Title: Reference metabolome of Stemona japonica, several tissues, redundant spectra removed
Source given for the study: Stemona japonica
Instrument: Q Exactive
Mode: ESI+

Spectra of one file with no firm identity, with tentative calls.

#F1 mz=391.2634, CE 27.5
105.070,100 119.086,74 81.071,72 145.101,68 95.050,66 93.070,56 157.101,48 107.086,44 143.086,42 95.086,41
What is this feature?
Fragments with one fitting formula: 157.101 C12H13+, 145.101 C11H13+, 143.086 C11H11+, 119.086 C9H11+, 107.086 C8H11+, 105.070 C8H9+, 95.086 C7H11+, 93.070 C7H9+. Formula: undetermined. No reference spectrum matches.

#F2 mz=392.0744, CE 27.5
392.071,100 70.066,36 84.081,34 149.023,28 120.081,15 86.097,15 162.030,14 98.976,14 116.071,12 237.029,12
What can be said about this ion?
Fragments with one fitting formula: 120.081 C8H10N+, 116.071 C5H10NO2+, 84.081 C5H10N+. Often a marker: 120.081 (phenylalanine immonium), 84.081 (lysine or pipecolate immonium); isomers are possible. Formula: undetermined. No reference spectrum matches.

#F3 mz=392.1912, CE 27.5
235.133,100(C14H19O3+ (loss of C3H11NO6)) 253.143,77(C14H21O4+ (loss of C3H9NO5)) 217.122,58(C14H17O2+ (loss of C3H13NO7)) 93.070,40(C7H9+) 121.065,39(C8H9O+) 147.117,31(C11H15+) 81.071,23(C6H9+) 107.086,22(C8H11+) 109.065,22(C7H9O+) 189.127,21(C13H17O+)
Annotation?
Tentatively CC(CC=CCC(C)C(CC(=O)O)OC(=O)CC(=O)O)C(O)CC(=O)O or a related isomer (C17H26O9, [M+NH4]+).
Structure candidates for C17H26O9 [M+NH4]+, most likely first: CC(CC=CCC(C)C(CC(=O)O)OC(=O)CC(=O)O)C(O)CC(=O)O: 62%; other: 38%
